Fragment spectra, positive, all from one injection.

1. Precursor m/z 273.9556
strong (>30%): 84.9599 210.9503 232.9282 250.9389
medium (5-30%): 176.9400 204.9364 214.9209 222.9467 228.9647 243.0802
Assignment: Reads as inorganic or metal-containing ion. Estimated probability 0.80. Retention 3.3 min.

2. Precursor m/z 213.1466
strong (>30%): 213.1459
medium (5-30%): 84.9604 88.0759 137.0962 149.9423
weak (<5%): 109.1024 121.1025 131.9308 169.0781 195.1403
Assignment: Fragments with one fitting formula: 137.0962 C9H13O+. Retention 3.4 min.

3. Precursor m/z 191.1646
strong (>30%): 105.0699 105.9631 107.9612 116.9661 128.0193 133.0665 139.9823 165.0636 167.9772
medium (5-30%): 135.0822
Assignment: Not annotated. Retention 3.4 min.

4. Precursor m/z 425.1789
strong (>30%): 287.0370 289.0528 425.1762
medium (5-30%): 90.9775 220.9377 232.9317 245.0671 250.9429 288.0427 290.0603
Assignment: Likely formula C19H30O9 ([M+Na]+, ion C19H30NaO9+). A better scan would help confirm this. Estimated probability 0.91. Retention 3.6 min.
Assigned peaks: 287.0370 C9H12NaO9+ | 289.0528 C9H14NaO9+ | 425.1762 C19H30NaO9+ (precursor)
Structure candidates for C19H30O9 [M+Na]+, most likely first: C=CC(C)(CCC=C(C)C)OC1OC(COC(=O)CC(=O)O)C(O)C(O)C1O 0.44 | CC(C)=CCCC(C)=CCOC1OC(COC(=O)CC(=O)O)C(O)C(O)C1O 0.16 | not listed 0.40

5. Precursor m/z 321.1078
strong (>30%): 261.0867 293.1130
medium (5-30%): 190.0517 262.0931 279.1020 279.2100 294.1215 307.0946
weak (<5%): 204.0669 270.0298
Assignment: Neutral losses: CO to 293.1130, C2H4O2 to 261.0867. Tentative formulas, best first: C11H23NaO7P+ (score 0.20, explains 64%). Retention 3.4 min.

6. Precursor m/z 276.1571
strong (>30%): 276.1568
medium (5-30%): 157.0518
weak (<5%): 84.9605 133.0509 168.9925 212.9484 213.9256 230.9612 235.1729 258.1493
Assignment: Ion formula C14H23NNaO3+; adduct and structure open. Another ion of the same compound would help confirm this. Retention 3.4 min.

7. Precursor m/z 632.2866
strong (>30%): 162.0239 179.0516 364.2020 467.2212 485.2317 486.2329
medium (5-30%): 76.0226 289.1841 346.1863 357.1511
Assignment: Likely formula C28H45N3O11S ([M+H]+, ion C28H46N3O11S+). Class: Carboxylic acids and derivatives. A better scan would help confirm this. Estimated probability 0.79. Retention 3.3 min.
Assigned peaks: 162.0239 C8H6N2S+• | 289.1841 C15H29O3S+ | 346.1863 C16H28NO7+ | 357.1511 C12H25N2O10+ | 485.2317 C23H37N2O7S+

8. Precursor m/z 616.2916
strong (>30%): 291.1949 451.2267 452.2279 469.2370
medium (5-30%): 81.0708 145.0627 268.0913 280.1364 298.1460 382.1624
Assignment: Best ion formula, uncertain: C28H46N3O10S+. Another ion of the same compound would help confirm this. Estimated probability 0.51. Retention 3.4 min.
Assigned peaks: 81.0708 C6H9+ | 145.0627 C8H7N3+• | 280.1364 C15H22NO2S+ | 291.1949 C18H27O3+ | 298.1460 C15H24NO3S+ | 469.2370 C23H37N2O6S+

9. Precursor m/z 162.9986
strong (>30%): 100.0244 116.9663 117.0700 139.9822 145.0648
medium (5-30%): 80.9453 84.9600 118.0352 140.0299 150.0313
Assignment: Reads as inorganic or metal-containing ion. A better scan would help confirm this. Estimated probability 0.78. Retention 3.5 min.

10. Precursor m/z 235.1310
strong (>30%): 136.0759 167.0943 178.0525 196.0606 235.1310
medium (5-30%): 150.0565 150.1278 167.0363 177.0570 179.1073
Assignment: Best ion formula, uncertain: C12H20NaO3+. Another ion of the same compound would help confirm this. Much of the strong signal is not assigned to this ion. Retention 3.4 min.

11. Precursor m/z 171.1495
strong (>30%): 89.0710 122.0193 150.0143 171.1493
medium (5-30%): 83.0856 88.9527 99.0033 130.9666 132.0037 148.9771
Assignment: Best ion formula, uncertain: C9H19N2O+. The call may need more than this one scan. Much of the strong signal is not assigned to this ion. Retention 3.6 min.

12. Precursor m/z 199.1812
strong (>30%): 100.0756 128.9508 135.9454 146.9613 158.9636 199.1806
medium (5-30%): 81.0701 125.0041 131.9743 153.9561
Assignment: Best ion formula, uncertain: C11H23N2O+. The call may need more than this one scan. Much of the strong signal is not assigned to this ion. Retention 3.5 min.

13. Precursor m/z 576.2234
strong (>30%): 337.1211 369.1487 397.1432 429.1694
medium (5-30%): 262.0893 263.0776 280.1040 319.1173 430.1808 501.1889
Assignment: Unknown. Retention 3.3 min.

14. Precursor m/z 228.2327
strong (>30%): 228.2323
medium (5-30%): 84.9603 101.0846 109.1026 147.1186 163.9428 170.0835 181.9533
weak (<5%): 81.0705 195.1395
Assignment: Best ion formula, uncertain: C14H30NO+. Retention 3.5 min.

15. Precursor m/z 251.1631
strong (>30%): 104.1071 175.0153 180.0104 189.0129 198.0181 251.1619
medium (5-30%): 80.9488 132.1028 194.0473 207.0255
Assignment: Fragments with one fitting formula: 104.1071 C5H14NO+. Possible markers: 104.1071 (choline). Retention 3.5 min.

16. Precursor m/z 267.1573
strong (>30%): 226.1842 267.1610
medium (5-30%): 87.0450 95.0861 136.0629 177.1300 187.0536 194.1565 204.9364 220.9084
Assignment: Fragments with one fitting formula: 95.0861 C7H11+, 87.0450 C4H7O2+. Retention 3.4 min.

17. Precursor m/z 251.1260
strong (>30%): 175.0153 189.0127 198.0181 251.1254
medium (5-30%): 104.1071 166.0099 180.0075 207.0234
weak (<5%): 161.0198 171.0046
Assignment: Ion formula C12H20NaO4+; adduct and structure open. Another ion of the same compound would help confirm this. Much of the strong signal is not assigned to this ion. Retention 3.3 min.

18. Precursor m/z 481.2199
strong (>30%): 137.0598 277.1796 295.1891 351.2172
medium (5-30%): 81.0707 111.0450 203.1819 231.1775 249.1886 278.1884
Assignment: Fragments with one fitting formula: 111.0450 C6H7O2+, 81.0707 C6H9+. Retention 3.5 min.

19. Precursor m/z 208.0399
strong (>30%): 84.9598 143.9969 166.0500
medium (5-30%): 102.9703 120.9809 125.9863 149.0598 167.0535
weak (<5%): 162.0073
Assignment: Likely calcium adduct ion: CaC7H10N3O2+. A better scan would help confirm this. Estimated probability 0.77. Retention 3.6 min.

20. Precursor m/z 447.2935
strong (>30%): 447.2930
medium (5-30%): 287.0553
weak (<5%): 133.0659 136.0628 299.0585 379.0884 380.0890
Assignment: Ion formula C21H44NaO8+; adduct and structure open. Another ion of the same compound would help confirm this. Retention 3.5 min.

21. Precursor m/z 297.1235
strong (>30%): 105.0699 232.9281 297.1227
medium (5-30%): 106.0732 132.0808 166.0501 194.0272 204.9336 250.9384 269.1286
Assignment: Best ion formula, uncertain: C17H17N2O3+. Estimated probability 0.83. Retention 3.4 min.
Assigned peaks: 105.0699 C8H9+ | 132.0808 C9H10N+ | 166.0501 C8H8NO3+ | 269.1286 C16H17N2O2+ (loss of CO) | 297.1227 C17H17N2O3+ (precursor)
Structure candidates, most likely first: CCc1cc(=O)oc2nc(CCc3ccccc3)[nH]c(=O)c12 as [M+H]+ 0.05 | COc1cc2c(cc1O)N=CC1CC3C=CC=CC3N1C2=O as [M+H]+ 0.04 | O=C(O)C1=CC(=CC=NCCc2ccccc2)CC(C(=O)O)N1 as [M+H-H2O]+ 0.04 | not listed 0.87

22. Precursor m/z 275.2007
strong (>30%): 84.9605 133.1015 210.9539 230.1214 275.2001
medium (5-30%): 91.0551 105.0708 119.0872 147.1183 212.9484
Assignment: Ion formula C18H27O2+; adduct and structure open. Retention 3.5 min.

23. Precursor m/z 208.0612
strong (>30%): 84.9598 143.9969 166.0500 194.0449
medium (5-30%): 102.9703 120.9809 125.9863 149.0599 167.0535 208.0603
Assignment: Likely calcium adduct ion: CaC4H14N3O4+. Estimated probability 0.65. Retention 3.5 min.

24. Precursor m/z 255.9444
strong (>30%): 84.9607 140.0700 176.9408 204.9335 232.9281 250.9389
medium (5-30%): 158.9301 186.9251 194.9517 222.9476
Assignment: Reads as inorganic or metal-containing ion. Estimated probability 0.80. Retention 3.6 min.

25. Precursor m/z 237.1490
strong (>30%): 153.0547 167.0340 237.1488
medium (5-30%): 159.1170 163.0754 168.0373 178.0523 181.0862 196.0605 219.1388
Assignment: Likely formula C14H20O3 ([M+H]+, ion C14H21O3+). Retention 3.3 min.

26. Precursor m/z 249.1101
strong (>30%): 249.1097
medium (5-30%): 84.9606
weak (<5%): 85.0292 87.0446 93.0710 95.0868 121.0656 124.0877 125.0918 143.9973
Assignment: Best ion formula, uncertain: C12H18NaO4+. A better scan would help confirm this. Retention 3.4 min.

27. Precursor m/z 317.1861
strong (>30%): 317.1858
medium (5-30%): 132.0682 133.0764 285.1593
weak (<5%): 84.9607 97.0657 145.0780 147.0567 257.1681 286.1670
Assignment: Likely formula C18H24N2O3 ([M+H]+, ion C18H25N2O3+). Estimated probability 0.74. Retention 3.4 min.
Assigned peaks: 97.0657 C6H9O+ | 132.0682 C8H8N2+• | 133.0764 C8H9N2+ | 285.1593 C17H21N2O2+ (loss of CH4O) | 286.1670 C17H22N2O2+• | 317.1858 C18H25N2O3+ (precursor)
Structure candidates for C18H24N2O3 [M+H]+, most likely first: Amquinate, CCCc1cc2c(O)c(C(=O)OC)cnc2cc1N(CC)CC 0.46 | not listed 0.54

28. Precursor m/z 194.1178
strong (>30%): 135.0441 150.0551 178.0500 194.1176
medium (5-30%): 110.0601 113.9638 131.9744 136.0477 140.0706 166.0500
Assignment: Likely formula C11H15NO2 ([M+H]+, ion C11H16NO2+). Retention 3.3 min.

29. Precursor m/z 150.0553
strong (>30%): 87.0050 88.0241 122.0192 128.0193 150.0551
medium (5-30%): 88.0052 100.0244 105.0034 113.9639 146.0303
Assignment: Best ion formula, uncertain: C8H8NO2+. May be an in-source fragment. Much of the strong signal is not assigned to this ion. Retention 3.5 min.

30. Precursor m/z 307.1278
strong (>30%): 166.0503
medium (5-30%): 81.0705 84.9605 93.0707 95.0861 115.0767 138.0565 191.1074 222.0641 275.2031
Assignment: Fragments with one fitting formula: 95.0861 C7H11+, 93.0707 C7H9+, 81.0705 C6H9+. Tentative formulas, best first: C15H19N2O5+ (score 0.10, explains 45%). Retention 3.3 min.

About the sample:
Organism or sample type: Zea mays with Bacillus subtilis
Mass spectrometer: Q-Exactive
Study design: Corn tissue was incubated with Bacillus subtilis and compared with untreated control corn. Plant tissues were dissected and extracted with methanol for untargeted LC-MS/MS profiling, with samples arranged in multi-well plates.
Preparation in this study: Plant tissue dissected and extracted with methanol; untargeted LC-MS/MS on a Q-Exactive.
Treatment: Bacillus subtilis inoculation
Material: corn plant tissue
Extract: methanol
Project: Corn-Bacillus Interaction V
